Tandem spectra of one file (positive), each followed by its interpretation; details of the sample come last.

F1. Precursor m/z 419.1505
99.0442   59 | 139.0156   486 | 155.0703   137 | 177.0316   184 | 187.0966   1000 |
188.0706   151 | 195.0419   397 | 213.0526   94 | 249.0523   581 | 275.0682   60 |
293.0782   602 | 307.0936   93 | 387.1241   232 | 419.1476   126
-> Precursor loses CH4O to 387.1241. By mass alone: 155.0703 C8H11O3+, 99.0442 C5H7O2+. RT = 149 s

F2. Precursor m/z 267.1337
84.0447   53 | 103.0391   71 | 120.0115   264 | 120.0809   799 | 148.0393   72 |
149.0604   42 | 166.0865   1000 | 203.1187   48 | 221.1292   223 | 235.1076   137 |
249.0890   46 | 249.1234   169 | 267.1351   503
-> Likely H-Thr-Phe-OH, CC(O)C(N)C(=O)NC(Cc1ccccc1)C(=O)O or a close isomer (C13H18N2O4, [M+H]+). Class: Carboxylic acids and derivatives. Estimated probability 0.83. RT = 151 s.
Ranked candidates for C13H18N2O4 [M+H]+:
H-Thr-Phe-OH, CC(O)C(N)C(=O)NC(Cc1ccccc1)C(=O)O 0.83
none of these 0.17
Peak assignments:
267.1351 C13H19N2O4+ (precursor)
249.1234 C13H17N2O3+ (loss of H2O)
235.1076 C12H15N2O3+ (loss of CH4O)
221.1292 C12H17N2O2+ (loss of CH2O2)
203.1187 C12H15N2O+ (loss of CH2O2 + H2O)
166.0865 C9H12NO2+
149.0604 C9H9O2+
148.0393 C8H6NO2+
120.0809 C8H10N+
103.0391 C4H7O3+
84.0447 C4H6NO+

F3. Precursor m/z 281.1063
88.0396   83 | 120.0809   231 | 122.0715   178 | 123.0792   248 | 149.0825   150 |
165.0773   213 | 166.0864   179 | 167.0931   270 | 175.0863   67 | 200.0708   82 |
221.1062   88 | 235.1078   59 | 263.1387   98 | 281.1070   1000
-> By mass alone: 167.0931 C7H11N4O+, 149.0825 C7H9N4+, 122.0715 C6H8N3+, 120.0809 C8H10N+, 88.0396 C3H6NO2+. Formula candidates: C12H17N4O2S+ 0.09. RT = 151 s

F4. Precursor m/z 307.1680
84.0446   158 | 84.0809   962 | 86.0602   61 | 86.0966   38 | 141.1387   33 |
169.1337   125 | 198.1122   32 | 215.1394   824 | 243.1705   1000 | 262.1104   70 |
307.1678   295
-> By mass alone: 169.1337 C9H17N2O+, 86.0602 C4H8NO+, 84.0809 C5H10N+, 84.0446 C4H6NO+. Formula candidates: C13H27N2O4S+ 0.32. RT = 151 s

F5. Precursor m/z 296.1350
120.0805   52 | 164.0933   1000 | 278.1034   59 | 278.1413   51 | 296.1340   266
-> [M+H]+ of C12H17N5O4; a weak lead is n6-ethyladenosine, CCNc1ncnc2c1ncn2C1OC(CO)C(O)C1O or something close to it. Class: Purine nucleosides. Estimated probability 0.64. RT = 145 s.
Ranked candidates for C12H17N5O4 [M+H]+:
N6,N6-Dimethyladenosine, CN(C)c1ncnc2c1ncn2C1OC(CO)C(O)C1O 0.11
n6-ethyladenosine, CCNc1ncnc2c1ncn2C1OC(CO)C(O)C1O 0.07
none of these 0.82
Peak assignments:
296.1340 C12H18N5O4+ (precursor)
164.0933 C7H10N5+
120.0805 C8H10N+

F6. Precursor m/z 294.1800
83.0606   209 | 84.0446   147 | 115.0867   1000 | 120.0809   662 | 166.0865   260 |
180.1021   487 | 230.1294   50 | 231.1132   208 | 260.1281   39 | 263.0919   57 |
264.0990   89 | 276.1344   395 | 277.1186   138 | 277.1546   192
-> Precursor loses NH3 to 277.1546. By mass alone: 166.0865 C9H12NO2+, 120.0809 C8H10N+, 115.0867 C5H11N2O+, 84.0446 C4H6NO+, 83.0606 C4H7N2+. RT = 146 s

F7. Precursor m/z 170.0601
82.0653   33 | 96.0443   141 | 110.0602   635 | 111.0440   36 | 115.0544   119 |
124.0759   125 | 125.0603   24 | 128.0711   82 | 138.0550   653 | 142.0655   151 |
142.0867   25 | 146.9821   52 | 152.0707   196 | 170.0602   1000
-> Ion formula probably C11H8NO+. RT = 149 s

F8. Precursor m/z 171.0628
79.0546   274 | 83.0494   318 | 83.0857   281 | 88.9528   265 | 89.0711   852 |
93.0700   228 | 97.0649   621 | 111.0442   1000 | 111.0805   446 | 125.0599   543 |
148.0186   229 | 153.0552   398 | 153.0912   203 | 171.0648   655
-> By mass alone: 89.0711 C3H9N2O+. RT = 146 s

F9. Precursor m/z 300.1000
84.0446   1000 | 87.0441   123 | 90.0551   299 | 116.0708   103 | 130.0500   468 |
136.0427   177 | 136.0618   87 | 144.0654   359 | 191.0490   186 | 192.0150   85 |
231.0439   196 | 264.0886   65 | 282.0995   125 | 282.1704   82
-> By mass alone: 144.0654 C6H10NO3+, 136.0618 C5H6N5+, 130.0500 C5H8NO3+, 116.0708 C5H10NO2+, 90.0551 C3H8NO2+, 87.0441 C4H7O2+, 84.0446 C4H6NO+. RT = 147 s

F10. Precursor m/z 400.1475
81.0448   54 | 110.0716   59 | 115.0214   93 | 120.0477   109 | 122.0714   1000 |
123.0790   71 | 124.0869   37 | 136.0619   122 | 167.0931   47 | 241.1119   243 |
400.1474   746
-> By mass alone: 136.0619 C5H6N5+, 122.0714 C6H8N3+, 110.0716 C5H8N3+, 81.0448 C4H5N2+. RT = 153 s

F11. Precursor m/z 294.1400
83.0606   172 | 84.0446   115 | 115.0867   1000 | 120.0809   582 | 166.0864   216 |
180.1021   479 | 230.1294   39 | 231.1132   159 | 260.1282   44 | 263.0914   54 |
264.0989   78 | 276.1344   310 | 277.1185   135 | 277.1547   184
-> By mass alone: 115.0867 C5H11N2O+, 84.0446 C4H6NO+, 83.0606 C4H7N2+. RT = 146 s

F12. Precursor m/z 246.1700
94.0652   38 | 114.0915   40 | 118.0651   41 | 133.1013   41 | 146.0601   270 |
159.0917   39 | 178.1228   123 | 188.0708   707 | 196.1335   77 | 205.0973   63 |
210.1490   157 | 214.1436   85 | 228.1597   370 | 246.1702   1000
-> Composition C12H24NO4+; not identified further. RT = 149 s

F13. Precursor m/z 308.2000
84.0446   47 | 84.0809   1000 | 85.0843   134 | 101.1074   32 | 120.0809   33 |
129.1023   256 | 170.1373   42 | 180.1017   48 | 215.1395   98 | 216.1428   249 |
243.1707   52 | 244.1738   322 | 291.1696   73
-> Likely formula C16H25N3O3 ([M+H]+, ion C16H26N3O3+). Estimated probability 0.77. RT = 152 s.
Ranked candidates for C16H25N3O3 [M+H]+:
COC(=O)C(Cc1ccccc1)NC(=O)C(N)CCCCN 0.13
none of these 0.87
Peak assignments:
291.1696 C16H23N2O3+ (loss of NH3)
243.1707 C12H23N2O3+ (loss of C4H3N)
215.1395 C10H19N2O3+ (loss of C6H7N)
180.1017 C10H14NO2+
129.1023 C6H13N2O+
84.0809 C5H10N+
84.0446 C4H6NO+

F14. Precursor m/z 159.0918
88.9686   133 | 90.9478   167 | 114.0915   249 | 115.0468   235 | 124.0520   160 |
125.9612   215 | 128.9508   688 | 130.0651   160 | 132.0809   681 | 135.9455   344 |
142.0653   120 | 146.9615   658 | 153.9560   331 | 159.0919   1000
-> Composition C10H11N2+; not identified further. Some main peaks are unassigned, so the spectrum may be mixed. RT = 154 s

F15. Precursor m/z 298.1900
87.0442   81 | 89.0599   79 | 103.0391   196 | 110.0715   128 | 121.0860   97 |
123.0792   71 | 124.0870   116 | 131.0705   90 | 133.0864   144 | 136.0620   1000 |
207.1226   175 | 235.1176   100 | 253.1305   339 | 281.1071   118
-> By mass alone: 133.0864 C6H13O3+, 124.0870 C6H10N3+, 121.0860 C5H13O3+, 110.0715 C5H8N3+, 89.0599 C4H9O2+, 87.0442 C4H7O2+. RT = 146 s

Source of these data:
Sample origin: Pseudo-nitzschia galaxiae
Mass spectrometer: Q-Exactive
Study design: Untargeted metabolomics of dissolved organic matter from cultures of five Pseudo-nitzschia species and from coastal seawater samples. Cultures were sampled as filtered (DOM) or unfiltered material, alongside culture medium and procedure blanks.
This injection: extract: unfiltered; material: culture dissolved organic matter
Dataset: Pseudonitzschia Metabolomes
MassIVE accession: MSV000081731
